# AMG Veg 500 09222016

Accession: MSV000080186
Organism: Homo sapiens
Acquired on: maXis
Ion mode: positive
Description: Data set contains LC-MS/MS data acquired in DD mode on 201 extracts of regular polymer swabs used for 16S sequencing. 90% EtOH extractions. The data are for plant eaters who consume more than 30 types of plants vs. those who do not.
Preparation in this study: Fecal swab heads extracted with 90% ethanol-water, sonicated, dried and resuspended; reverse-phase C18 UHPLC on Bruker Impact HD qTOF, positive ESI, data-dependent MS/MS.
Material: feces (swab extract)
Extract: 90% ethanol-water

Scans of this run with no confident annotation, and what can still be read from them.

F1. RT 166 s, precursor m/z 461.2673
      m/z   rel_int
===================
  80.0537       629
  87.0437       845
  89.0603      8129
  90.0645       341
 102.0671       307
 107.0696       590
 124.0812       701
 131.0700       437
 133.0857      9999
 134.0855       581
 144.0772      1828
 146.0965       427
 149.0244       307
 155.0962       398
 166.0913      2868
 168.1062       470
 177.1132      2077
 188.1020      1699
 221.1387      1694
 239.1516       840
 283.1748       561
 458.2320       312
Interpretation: Small ions: 107.0696 C4H11O3+, 89.0603 C4H9O2+, 87.0437 C4H7O2+. Commonly read as 89.0603 (polyethylene glycol unit), though other structures fit. No formula scored well. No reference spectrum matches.

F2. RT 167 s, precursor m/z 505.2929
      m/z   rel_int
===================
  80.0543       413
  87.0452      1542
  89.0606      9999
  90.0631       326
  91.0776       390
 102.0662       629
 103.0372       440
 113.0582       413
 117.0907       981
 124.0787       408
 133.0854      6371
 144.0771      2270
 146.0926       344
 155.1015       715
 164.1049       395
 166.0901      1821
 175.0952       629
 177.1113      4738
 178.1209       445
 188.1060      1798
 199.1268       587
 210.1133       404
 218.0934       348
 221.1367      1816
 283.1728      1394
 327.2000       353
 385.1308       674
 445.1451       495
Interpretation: Small ions: 102.0662 C3H8N3O+, 89.0606 C4H9O2+. Commonly read as 89.0606 (polyethylene glycol unit), though other structures fit. No formula scored well. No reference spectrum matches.

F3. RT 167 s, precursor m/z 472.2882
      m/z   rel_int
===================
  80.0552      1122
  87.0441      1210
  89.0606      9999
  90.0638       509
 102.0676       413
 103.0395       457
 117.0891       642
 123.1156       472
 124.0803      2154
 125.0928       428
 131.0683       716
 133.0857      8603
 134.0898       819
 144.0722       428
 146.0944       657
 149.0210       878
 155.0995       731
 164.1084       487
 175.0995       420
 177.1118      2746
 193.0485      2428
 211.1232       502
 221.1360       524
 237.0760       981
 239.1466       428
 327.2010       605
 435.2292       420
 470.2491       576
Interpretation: Small ions: 89.0606 C4H9O2+, 87.0441 C4H7O2+. Commonly read as 89.0606 (polyethylene glycol unit), though other structures fit. No formula scored well. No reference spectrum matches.

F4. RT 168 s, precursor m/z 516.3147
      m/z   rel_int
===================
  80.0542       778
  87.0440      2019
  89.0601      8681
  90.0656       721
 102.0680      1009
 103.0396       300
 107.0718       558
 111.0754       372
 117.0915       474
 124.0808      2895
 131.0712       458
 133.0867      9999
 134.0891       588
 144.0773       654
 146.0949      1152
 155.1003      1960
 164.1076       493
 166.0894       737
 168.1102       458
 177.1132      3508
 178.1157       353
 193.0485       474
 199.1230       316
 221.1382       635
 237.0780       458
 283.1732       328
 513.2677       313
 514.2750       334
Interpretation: Small ions: 133.0867 C6H13O3+, 89.0601 C4H9O2+, 87.0440 C4H7O2+. Commonly read as 133.0867 (polyethylene glycol unit), 89.0601 (polyethylene glycol unit), though other structures fit. No formula scored well. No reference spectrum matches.

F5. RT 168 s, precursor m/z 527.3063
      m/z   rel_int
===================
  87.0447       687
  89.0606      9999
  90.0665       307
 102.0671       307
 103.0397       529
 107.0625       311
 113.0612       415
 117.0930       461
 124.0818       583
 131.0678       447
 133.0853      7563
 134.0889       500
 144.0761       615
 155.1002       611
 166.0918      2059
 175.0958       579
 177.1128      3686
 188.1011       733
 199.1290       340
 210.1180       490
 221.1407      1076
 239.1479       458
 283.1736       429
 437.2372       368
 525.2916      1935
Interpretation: Small ions: 144.0761 C5H10N3O2+, 103.0397 C4H7O3+, 89.0606 C4H9O2+, 87.0447 C4H7O2+. Commonly read as 89.0606 (polyethylene glycol unit), though other structures fit. No formula scored well. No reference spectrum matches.

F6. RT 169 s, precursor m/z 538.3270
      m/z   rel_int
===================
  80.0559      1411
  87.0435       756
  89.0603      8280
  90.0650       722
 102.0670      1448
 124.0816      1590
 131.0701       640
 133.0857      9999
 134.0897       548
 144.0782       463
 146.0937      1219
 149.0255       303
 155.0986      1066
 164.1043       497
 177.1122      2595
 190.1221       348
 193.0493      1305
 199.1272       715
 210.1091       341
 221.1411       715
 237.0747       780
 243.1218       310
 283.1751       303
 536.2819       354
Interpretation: Small ions: 89.0603 C4H9O2+, 87.0435 C4H7O2+. Commonly read as 89.0603 (polyethylene glycol unit), though other structures fit. No formula scored well. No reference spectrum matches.

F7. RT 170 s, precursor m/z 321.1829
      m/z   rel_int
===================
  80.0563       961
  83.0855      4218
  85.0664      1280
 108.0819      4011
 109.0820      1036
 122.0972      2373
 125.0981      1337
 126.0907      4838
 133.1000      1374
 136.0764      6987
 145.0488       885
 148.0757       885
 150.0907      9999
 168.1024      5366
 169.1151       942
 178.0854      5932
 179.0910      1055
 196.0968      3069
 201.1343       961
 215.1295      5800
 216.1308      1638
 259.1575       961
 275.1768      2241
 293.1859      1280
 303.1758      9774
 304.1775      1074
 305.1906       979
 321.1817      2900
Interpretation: Likely formula C17H24N2O4 ([M+H]+, ion C17H25N2O4+). A better scan would help confirm this.
Peak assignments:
  83.0855 = C6H11+
  108.0819 = C7H10N+
  122.0972 = C8H12N+ loss of C9H13NO4
  126.0907 = C7H12NO+ loss of C10H13NO3
  136.0764 = C8H10NO+ loss of C9H15NO3
  145.0488 = C6H9O4+ loss of C11H16N2
  148.0757 = C9H10NO+ loss of C8H15NO3
  150.0907 = C9H12NO+ loss of C8H13NO3
  168.1024 = C9H14NO2+ loss of C8H11NO2
  178.0854 = C10H12NO2+ loss of C7H13NO2
  196.0968 = C10H14NO3+ loss of C7H11NO
  215.1295 = C14H17NO+•
  275.1768 = C16H23N2O2+ loss of CH2O2
  293.1859 = C16H25N2O3+ loss of CO
  321.1817 = precursor

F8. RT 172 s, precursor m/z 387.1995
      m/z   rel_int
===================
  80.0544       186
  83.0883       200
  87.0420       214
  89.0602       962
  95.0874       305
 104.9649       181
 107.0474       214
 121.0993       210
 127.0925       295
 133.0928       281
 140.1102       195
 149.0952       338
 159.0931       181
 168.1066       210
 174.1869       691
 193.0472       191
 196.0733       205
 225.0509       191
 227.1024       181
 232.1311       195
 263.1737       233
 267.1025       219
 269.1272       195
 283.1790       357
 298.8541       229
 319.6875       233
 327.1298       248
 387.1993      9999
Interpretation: Composition C17H32NaO8+; not identified further. Another ion of the same compound would help confirm this.

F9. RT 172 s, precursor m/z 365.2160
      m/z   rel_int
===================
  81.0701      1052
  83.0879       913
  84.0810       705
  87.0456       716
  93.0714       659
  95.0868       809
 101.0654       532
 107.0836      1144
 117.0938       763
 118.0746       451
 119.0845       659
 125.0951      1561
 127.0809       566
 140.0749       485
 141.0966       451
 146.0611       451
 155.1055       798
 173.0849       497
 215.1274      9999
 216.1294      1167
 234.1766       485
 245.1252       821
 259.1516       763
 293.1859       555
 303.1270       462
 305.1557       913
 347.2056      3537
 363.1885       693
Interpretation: Likely formula C17H32O8 ([M+H]+, ion C17H33O8+). A better scan would help confirm this.
Peak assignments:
  81.0701 = C6H9+
  215.1274 = C11H19O4+ loss of C6H14O4
  347.2056 = C17H31O7+ loss of H2O

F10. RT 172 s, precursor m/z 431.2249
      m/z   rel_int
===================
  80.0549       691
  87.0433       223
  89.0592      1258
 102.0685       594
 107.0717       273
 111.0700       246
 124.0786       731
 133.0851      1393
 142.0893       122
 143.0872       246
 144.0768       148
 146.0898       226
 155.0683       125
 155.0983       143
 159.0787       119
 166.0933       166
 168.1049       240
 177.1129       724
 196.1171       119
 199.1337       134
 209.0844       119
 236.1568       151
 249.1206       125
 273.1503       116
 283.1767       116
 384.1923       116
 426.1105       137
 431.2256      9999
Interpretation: Likely formula C19H36O9 ([M+Na]+, ion C19H36NaO9+). Another ion of the same compound would help confirm this.
Peak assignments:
  87.0433 = C4H7O2+
  89.0592 = C4H9O2+
  133.0851 = C6H13O3+
  155.0683 = C6H12NaO3+
  177.1129 = C8H17O4+
  199.1337 = C11H19O3+
  236.1568 = C18H20+•
  273.1503 = C17H21O3+ loss of C2H15NaO6
  283.1767 = C12H27O7+ loss of C7H9NaO2
  431.2256 = precursor

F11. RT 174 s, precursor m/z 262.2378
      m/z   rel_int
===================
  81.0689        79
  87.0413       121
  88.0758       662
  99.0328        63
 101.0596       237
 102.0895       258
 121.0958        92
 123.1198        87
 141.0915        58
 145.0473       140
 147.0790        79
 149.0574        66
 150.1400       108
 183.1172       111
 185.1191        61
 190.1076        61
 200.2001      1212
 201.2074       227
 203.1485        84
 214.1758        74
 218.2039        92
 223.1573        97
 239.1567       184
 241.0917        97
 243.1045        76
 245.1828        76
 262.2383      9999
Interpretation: Likely formula C14H31NO3 ([M+H]+, ion C14H32NO3+).
Peak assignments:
  88.0758 = C4H10NO+ loss of C10H22O2
  101.0596 = C5H9O2+ loss of C9H23NO
  141.0915 = C8H13O2+ loss of C6H19NO
  200.2001 = C12H26NO+ loss of C2H6O2
  262.2383 = precursor

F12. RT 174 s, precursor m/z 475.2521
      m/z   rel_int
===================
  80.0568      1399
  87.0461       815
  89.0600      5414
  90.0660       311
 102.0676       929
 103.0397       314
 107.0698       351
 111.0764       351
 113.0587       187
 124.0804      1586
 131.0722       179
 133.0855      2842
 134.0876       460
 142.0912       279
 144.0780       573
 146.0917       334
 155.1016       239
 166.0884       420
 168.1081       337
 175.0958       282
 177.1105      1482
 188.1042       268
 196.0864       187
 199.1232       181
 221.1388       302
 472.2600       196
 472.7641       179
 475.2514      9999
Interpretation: Small ions: 146.0917 C5H12N3O2+, 107.0698 C4H11O3+, 103.0397 C4H7O3+, 89.0600 C4H9O2+. Commonly read as 89.0600 (polyethylene glycol unit), though other structures fit. No formula scored well. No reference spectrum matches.

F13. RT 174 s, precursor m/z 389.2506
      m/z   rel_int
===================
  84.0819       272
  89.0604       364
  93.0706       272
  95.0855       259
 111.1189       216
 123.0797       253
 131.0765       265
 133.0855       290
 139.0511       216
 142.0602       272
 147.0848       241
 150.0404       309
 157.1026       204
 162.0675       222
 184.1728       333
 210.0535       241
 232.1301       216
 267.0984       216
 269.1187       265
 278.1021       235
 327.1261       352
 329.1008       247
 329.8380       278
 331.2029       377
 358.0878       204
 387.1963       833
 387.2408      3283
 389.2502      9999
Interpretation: Small ions: 95.0855 C7H11+, 93.0706 C7H9+, 89.0604 C4H9O2+. No formula scored well. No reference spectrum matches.

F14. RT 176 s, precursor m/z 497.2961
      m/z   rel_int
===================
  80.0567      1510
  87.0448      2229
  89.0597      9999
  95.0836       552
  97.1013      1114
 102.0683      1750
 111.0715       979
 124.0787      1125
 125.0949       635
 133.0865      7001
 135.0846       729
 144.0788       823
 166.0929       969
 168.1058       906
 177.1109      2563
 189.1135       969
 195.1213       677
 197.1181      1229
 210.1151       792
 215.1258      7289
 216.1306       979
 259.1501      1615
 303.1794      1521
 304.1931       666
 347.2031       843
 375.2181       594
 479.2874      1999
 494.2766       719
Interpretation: Likely formula C23H44O11 ([M+H]+, ion C23H45O11+). A better scan would help confirm this.
Peak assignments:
  87.0448 = C4H7O2+
  89.0597 = C4H9O2+
  97.1013 = C7H13+
  133.0865 = C6H13O3+
  197.1181 = C11H17O3+
  303.1794 = C15H27O6+ loss of C8H18O5
  479.2874 = C23H43O10+ loss of H2O

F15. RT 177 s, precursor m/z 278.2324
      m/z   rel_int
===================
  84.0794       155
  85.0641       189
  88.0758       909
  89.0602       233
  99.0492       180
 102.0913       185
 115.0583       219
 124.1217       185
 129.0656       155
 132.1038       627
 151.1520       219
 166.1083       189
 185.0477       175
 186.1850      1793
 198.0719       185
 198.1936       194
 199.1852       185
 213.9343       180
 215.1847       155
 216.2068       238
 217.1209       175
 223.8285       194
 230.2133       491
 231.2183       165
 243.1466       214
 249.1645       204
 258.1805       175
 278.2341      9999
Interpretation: Ion formula probably C14H32NO4+.
